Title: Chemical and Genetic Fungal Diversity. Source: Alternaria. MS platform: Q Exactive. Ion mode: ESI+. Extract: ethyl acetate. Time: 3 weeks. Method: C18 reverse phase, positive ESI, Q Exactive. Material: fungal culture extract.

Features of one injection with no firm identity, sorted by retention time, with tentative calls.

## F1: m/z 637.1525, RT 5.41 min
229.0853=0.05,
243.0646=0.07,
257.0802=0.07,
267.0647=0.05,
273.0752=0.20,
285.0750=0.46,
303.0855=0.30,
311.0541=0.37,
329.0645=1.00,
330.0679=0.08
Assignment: Formula candidates: C32H29O14+, score 0.47; C30H30NaO14+, score 0.09.

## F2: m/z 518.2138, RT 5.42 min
365.1589=0.08 [C19H25O7+],
383.1692=0.11 [C20H26NNaO5+•],
428.2186=0.10 [C26H31NNaO3+],
430.1978=0.09 [C25H29NNaO4+],
456.2135=0.22 [C27H31NNaO4+],
474.2239=1.00 [C27H33NNaO5+],
475.2273=0.17,
518.2138=0.80 [C28H33NNaO7+ precursor]
Assignment: Likely formula C28H33NO7 ([M+Na]+, ion C28H33NNaO7+).
Structure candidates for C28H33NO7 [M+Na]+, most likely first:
  Cytochalasine, CC1CC=CC2C3OC3(C)C(C)C3C(Cc4ccccc4)NC(=O)C23OC(=O)OC=CC(C)(O)C1=O: 30%
  CC1=C2C(Cc3ccccc3)NC(=O)C23OC(=O)OC=CC(C)(O)C(=O)C(C)CC=CC3C(O)C1C: 24%
  other: 46%

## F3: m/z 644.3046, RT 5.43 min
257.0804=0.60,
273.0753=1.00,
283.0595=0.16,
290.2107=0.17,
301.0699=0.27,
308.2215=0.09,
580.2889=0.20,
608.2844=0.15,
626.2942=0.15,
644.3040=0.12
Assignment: Losses from the precursor: H2O to 626.2942, 2 H2O to 608.2844, CH2O2 + H2O to 580.2889.

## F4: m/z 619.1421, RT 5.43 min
243.0647=0.08 [C14H11O4+],
257.0802=0.07 [C15H13O4+],
267.0645=0.05 [C16H11O4+],
273.0752=0.11 [C15H13O5+],
285.0750=0.42 [C16H13O5+],
303.0855=0.07 [C16H15O6+],
311.0541=0.37 [C17H11O6+],
329.0645=1.00 [C17H13O7+],
330.0679=0.09,
477.0803=0.09 [C25H17O10+]
Assignment: Best ion formula, uncertain: C32H27O13+. This scan alone may not settle the call.

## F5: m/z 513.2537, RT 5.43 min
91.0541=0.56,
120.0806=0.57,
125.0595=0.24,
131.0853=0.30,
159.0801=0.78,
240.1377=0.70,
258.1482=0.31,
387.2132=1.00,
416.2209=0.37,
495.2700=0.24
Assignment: By mass alone: 131.0853 C10H11+, 125.0595 C7H9O2+, 120.0806 C8H10N+, 91.0541 C7H7+.

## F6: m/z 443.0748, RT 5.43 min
149.0231=0.21 [C8H5O3+],
267.0647=0.10,
359.0905=0.05 [C22H15O5+],
387.0852=0.08 [C23H15O6+],
400.0564=0.09 [C23H12O7+•],
411.2156=0.04,
415.0802=0.38 [C24H15O7+],
416.0841=0.05,
433.0909=0.07,
443.0748=1.00 [C25H15O8+ precursor]
Assignment: Best ion formula, uncertain: C25H15O8+.

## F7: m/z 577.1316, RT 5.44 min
151.0387=0.54 [C8H7O3+],
169.0492=0.06 [C8H9O4+],
285.0752=0.05 [C16H13O5+],
301.0699=0.04 [C16H13O6+],
308.0670=0.04,
323.0906=1.00 [C19H15O5+],
324.0938=0.11,
349.0697=0.29 [C20H13O6+],
473.1223=0.05 [C27H21O8+],
577.1332=0.05 [C30H25O12+ precursor]
Assignment: Best ion formula, uncertain: C30H25O12+.

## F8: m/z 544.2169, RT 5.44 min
149.0959=0.08 [C10H13O+],
194.1173=0.08 [C11H16NO2+],
257.0804=0.58 [C15H13O4+],
273.0753=1.00 [C15H13O5+],
274.0791=0.08,
283.0594=0.14 [C16H11O5+],
301.0701=0.12 [C16H13O6+],
514.1208=0.14,
526.1235=0.08,
544.2220=0.23 [C28H34NO10+ precursor]
Assignment: Best ion formula, uncertain: C28H34NO10+.

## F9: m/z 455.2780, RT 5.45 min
69.0698=0.24 [C5H9+],
71.0491=0.32 [C4H7O+],
81.0698=0.34 [C6H9+],
95.0854=0.29 [C7H11+],
121.1010=0.23 [C9H13+],
123.1166=0.29 [C9H15+],
419.2568=0.27 [C28H35O3+],
437.0844=0.56,
437.2665=0.41 [C28H37O4+],
455.2792=1.00 [C28H39O5+ precursor]
Assignment: Ion formula C28H39O5+; adduct and structure open.

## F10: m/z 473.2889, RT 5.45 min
69.0698=0.69 [C5H9+],
81.0698=0.67 [C6H9+],
83.0854=0.66 [C6H11+],
95.0854=0.91 [C7H11+],
109.1010=0.59 [C8H13+],
123.1166=0.54 [C9H15+],
273.0754=0.98 [C15H13O5+],
323.0903=0.57,
455.2748=0.50,
473.2883=1.00 [C28H41O6+ precursor]
Assignment: Best ion formula, uncertain: C28H41O6+.

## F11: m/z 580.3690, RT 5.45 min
58.0653=0.28 [C3H8N+],
86.0963=0.21 [C5H12N+],
114.0548=0.57 [C5H8NO2+],
143.0813=0.28 [C6H11N2O2+],
194.1173=1.00 [C11H16NO2+],
257.1490=0.24 [C12H21N2O4+],
326.2068=0.25 [C16H28N3O4+],
439.2904=0.63 [C22H39N4O5+],
467.2852=0.40 [C23H39N4O6+],
580.3699=0.41 [C29H50N5O7+ precursor]
Assignment: [M+H]+ of C29H49N5O7; a weak lead is CCC(C)C1NC(=O)C2CCCN2C(=O)C(C(C)C)OC(=O)CCNC(=O)C(C)N(C)C(=O)C(C(C)C)N(C)C1=O or something close to it. Class: Peptidomimetics.

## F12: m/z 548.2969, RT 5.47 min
81.0697=0.11 [C6H9+],
95.0854=0.09 [C7H11+],
109.1011=0.07 [C8H13+],
123.1166=0.09 [C9H15+],
142.0262=1.00 [C2H9NO4P+],
283.0597=0.08 [C16H11O5+],
301.0701=0.37 [C16H13O6+],
484.0733=0.08,
512.0678=0.07,
548.2916=0.16 [C26H47NO9P+ precursor]
Assignment: Tentatively AKML D, CC1CCCC=CCCCCCCCCC(O)C(O)C2OC2C(OP(=O)(O)OCCN)CC=CC(=O)O1 (C26H46NO9P, [M+H]+).
Structure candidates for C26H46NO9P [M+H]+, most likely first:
  AKML D, CC1CCCC=CCCCCCCCCC(O)C(O)C2OC2C(OP(=O)(O)OCCN)CC=CC(=O)O1: 63%
  other: 37%

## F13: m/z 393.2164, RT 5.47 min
69.0698=0.24 [C5H9+],
127.0499=0.11 [C5H7N2O2+],
134.0962=0.96 [C9H12N+],
136.0755=0.30 [C8H10NO+],
150.0910=0.11 [C9H12NO+],
175.1114=0.36 [C12H15O+],
297.1590=0.24 [C18H21N2O2+],
325.1537=1.00 [C19H21N2O3+],
326.1570=0.13,
393.2166=0.20 [C24H29N2O3+ precursor]
Assignment: [M+H]+ of C24H28N2O3; probably Alternarizine A, CC(C)=CCOc1ccc(CC2NC(=O)C(Cc3ccccc3)N(C)C2=O)cc1 or a near isomer.
Structure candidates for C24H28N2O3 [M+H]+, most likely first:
  Alternarizine A, CC(C)=CCOc1ccc(CC2NC(=O)C(Cc3ccccc3)N(C)C2=O)cc1: 72%
  other: 28%

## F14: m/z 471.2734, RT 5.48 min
71.0491=0.29 [C4H7O+],
81.0698=0.26 [C6H9+],
95.0853=0.32 [C7H11+],
109.1010=0.27 [C8H13+],
123.1165=0.22 [C9H15+],
135.1167=0.25 [C10H15+],
189.0908=0.30 [C12H13O2+],
316.6693=0.32,
350.0330=1.00,
471.2674=0.48
Assignment: Ion formula C28H39O6+; adduct and structure open. This scan alone may not settle the call.
Structure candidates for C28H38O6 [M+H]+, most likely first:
  Withanolide D, CC1=C(C)C(=O)OC(C(C)(O)C2CCC3C4CC5OC56C(O)C=CC(=O)C6(C)C4CCC32C)C1: 15%
  CC(=O)OC1CC2C(C)(C)C(=O)CCC2(C)C2CCC3(C)C(=CC(=O)OC3C3C=COC3)C12C: 5%
  other: 80%

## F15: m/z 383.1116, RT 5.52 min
151.0387=1.00 [C8H7O3+],
152.0420=0.05,
215.0699=0.43 [C13H11O3+],
233.0804=0.66 [C13H13O4+],
234.0840=0.06
Assignment: Tentatively mitorubrin, CC=CC1=CC2=CC(=O)C(C)(OC(=O)c3c(C)cc(O)cc3O)C(=O)C2=CO1 (C21H18O7, [M+H]+).
Structure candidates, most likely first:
  mitorubrin, CC=CC1=CC2=CC(=O)C(C)(OC(=O)c3c(C)cc(O)cc3O)C(=O)C2=CO1 as [M+H]+: 56%
  Purpurquinone C, CC=CC1=CC2=CC(=O)C(C)(OC(=O)c3c(C)cc(O)cc3O)C(=O)C2(O)CO1 as [M+H-H2O]+: 3%
  Talaraculone F, Cc1cc(O)cc(O)c1C(=O)OC1C2=COC(C=CCO)=CC2=CC(=O)C1(C)O as [M+H-H2O]+: 3%
  other: 38%

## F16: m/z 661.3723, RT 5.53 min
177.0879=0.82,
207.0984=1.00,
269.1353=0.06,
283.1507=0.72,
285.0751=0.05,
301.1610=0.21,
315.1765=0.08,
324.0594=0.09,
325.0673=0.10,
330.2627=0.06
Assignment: No annotation.

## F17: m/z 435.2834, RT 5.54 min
114.0911=0.20 [C6H12NO+],
131.0853=0.42 [C10H11+],
133.0281=0.34 [C8H5O2+],
134.0961=0.19 [C9H12N+],
145.1008=0.15 [C11H13+],
160.0965=0.36 [C7H14NO3+],
161.0594=0.14 [C10H9O2+],
231.1374=1.00 [C15H19O2+],
390.2259=0.24 [C22H32NO5+],
417.2422=0.17
Assignment: Likely formula C24H35NO5 ([M+NH4]+, ion C24H39N2O5+).

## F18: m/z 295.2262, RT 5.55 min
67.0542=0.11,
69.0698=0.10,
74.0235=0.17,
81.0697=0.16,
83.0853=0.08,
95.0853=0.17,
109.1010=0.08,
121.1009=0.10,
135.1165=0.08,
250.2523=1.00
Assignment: Ion formula C18H31O3+; adduct and structure open. Some main peaks are unassigned, so the spectrum may be mixed.

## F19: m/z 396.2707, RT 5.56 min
83.0102=0.02 [C2H4NaO2+],
321.2391=0.12 [C18H34NaO3+],
322.2424=0.02,
334.2707=0.13 [C19H37NNaO2+],
335.2751=0.02,
336.2500=0.16 [C18H35NNaO3+],
337.2534=0.02,
360.2495=0.03,
378.2606=0.04 [C20H37NNaO4+],
396.2707=1.00 [C20H39NNaO5+ precursor]
Assignment: Best ion formula, uncertain: C20H39NNaO5+.

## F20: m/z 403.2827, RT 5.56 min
81.0697=0.82 [C6H9+],
93.0697=0.58 [C7H9+],
95.0853=1.00 [C7H11+],
107.0853=0.76 [C8H11+],
109.1010=0.56 [C8H13+],
119.0854=0.46 [C9H11+],
121.1009=0.77 [C9H13+],
135.1166=0.45 [C10H15+],
367.2624=0.56 [C25H35O2+],
385.2743=0.54 [C25H37O3+]
Assignment: Tentatively terpestacin, CC1=CCC2(C)C(=O)C(O)=C(C(C)CO)C2CC=C(C)C(O)CCC(C)=CCC1 (C25H38O4, [M+H]+).
Structure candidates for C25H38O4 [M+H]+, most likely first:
  terpestacin, CC1=CCC2(C)C(=O)C(O)=C(C(C)CO)C2CC=C(C)C(O)CCC(C)=CCC1: 51%
  other: 49%

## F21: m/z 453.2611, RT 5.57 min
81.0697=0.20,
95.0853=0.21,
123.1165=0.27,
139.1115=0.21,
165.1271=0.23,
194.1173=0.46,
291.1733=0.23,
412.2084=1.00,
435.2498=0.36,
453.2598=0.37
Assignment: Losses from the precursor: H2O to 435.2498. By mass alone: 165.1271 C11H17O+, 139.1115 C9H15O+, 123.1165 C9H15+, 95.0853 C7H11+, 81.0697 C6H9+.

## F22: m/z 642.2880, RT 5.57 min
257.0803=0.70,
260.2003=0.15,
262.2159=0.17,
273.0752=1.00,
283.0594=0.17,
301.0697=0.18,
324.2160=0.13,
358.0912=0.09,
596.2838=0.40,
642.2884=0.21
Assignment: Losses from the precursor: CH2O2 to 596.2838.

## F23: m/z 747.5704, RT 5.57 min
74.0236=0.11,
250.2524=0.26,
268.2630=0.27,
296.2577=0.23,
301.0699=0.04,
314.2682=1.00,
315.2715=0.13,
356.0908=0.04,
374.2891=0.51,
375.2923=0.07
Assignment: The ion at 374.2891 would be the monomer if this is a proton-bound dimer. By mass alone: 74.0236 C2H4NO2+. Formula candidates: C40H79N2O10+, score 0.40.

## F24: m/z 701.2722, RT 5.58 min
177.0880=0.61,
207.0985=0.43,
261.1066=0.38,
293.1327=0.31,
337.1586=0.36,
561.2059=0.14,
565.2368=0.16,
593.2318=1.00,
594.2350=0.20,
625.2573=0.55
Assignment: Formula candidates: C42H36F3N4O3+, score 0.38.

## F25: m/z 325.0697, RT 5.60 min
281.0436=0.04 [C16H9O5+],
282.0513=0.03,
297.0751=0.03 [C17H13O5+],
310.0465=0.31 [C17H10O6+•],
311.0499=0.03,
325.0699=1.00 [C18H13O6+ precursor]
Assignment: Likely Sterigmatocystin, COc1cc2c(c3oc4cccc(O)c4c(=O)c13)C1C=COC1O2 (C18H12O6, [M+H]+). Class: Benzopyrans.
Structure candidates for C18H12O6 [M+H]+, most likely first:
  Sterigmatocystin, COc1cc2c(c3oc4cccc(O)c4c(=O)c13)C1C=COC1O2: 79%
  other: 21%

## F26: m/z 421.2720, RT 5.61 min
69.0699=0.16 [C5H9+],
81.0697=0.20 [C6H9+],
123.1166=0.28 [C9H15+],
237.1271=0.18 [C17H17O+],
263.1435=0.18 [C19H19O+],
281.1530=0.17 [C19H21O2+],
309.0953=0.20,
403.1362=0.39,
403.2617=0.30 [C28H35O2+],
421.2724=1.00 [C28H37O3+ precursor]
Assignment: Best ion formula, uncertain: C28H37O3+. This ion alone may not settle the call.

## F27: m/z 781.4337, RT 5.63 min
71.0491=0.48 [C4H7O+],
85.0283=0.98 [C4H5O2+],
109.0283=0.24 [C6H5O2+],
127.0387=0.41 [C6H7O3+],
129.0544=0.37 [C6H9O3+],
157.1009=0.30 [C12H13+],
187.0599=0.29 [C8H11O5+],
205.0704=0.42 [C8H13O6+],
253.1947=1.00 [C19H25+],
271.2052=0.20 [C19H27O+]
Assignment: Likely formula C41H64O14 ([M+H]+, ion C41H65O14+). Class: Steroids and steroid derivatives.

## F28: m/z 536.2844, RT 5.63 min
57.0701=0.07 [C4H9+],
69.0699=0.44 [C5H9+],
83.0854=0.15 [C6H11+],
123.1166=0.09 [C9H15+],
125.1323=0.13 [C9H17+],
167.1427=0.07 [C11H19O+],
243.1012=0.17 [C15H15O3+],
313.1064=0.14,
377.1222=0.11 [C19H21O8+],
536.2852=1.00 [C28H42NO9+ precursor]
Assignment: Best ion formula, uncertain: C28H42NO9+. This scan alone may not settle the call.

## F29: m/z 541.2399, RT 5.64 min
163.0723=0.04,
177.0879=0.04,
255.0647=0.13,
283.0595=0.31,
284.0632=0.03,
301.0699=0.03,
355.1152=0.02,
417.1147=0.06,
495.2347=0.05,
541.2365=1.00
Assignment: Losses from the precursor: CH2O2 to 495.2347.

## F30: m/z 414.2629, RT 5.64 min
107.0854=0.38 [C8H11+],
119.0853=1.00 [C9H11+],
209.1322=0.33 [C16H17+],
223.1478=0.24 [C17H19+],
237.1632=0.28 [C18H21+],
253.1946=0.43 [C19H25+],
315.2098=0.53 [C24H27+],
333.2204=0.26 [C24H29O+],
343.2047=0.31 [C25H27O+],
361.2152=0.62 [C25H29O2+]
Assignment: Likely formula C25H32O4 ([M+NH4]+, ion C25H36NO4+).

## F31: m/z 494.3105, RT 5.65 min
135.0801=0.40 [C9H11O+],
173.0957=0.12 [C12H13O+],
209.1168=1.00 [C12H17O3+ from *C(C)(C)c1ccc(OCC(O)CO)cc1],
210.1201=0.07
Assignment: Likely CCCCOCCOCC(O)COc1ccc(C(C)(C)c2ccc(OCC(O)CO)cc2)cc1 (C27H40O7, [M+NH4]+). Class: Benzene and substituted derivatives.
Structure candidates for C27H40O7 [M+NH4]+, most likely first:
  CCCCOCCOCC(O)COc1ccc(C(C)(C)c2ccc(OCC(O)CO)cc2)cc1: 78%
  other: 22%

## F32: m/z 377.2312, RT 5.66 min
95.0490=0.55 [C6H7O+],
103.0864=0.45,
123.0438=0.88 [C7H7O2+],
155.0700=0.38 [C8H11O3+],
223.1687=0.55 [C14H23O2+],
309.1841=0.43 [C21H25O2+],
316.2743=0.69,
327.1946=0.42 [C21H27O3+],
359.2211=0.50 [C22H31O4+],
377.2321=1.00 [C22H33O5+ precursor]
Assignment: Likely formula C22H32O5 ([M+H]+, ion C22H33O5+). Class: Prenol lipids.

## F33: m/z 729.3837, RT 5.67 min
60.0445=0.43 [C2H6NO+],
136.0754=0.54 [C8H10NO+],
150.0910=0.67 [C9H12NO+],
204.1379=0.30 [C13H18NO+],
221.1278=0.16 [C12H17N2O2+],
313.1538=0.39 [C18H21N2O3+],
316.2837=1.00 [C18H38NO3+],
341.1486=0.23 [C19H21N2O4+],
381.2162=0.76 [C23H29N2O3+],
409.2108=0.18 [C24H29N2O4+]
Assignment: Best ion formula, uncertain: C44H54N2NaO6+. This ion alone may not settle the call.

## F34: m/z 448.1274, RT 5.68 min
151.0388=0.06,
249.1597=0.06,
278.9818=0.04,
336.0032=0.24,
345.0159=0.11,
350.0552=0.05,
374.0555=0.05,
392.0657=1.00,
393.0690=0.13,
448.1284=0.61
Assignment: Likely metal adduct ion.
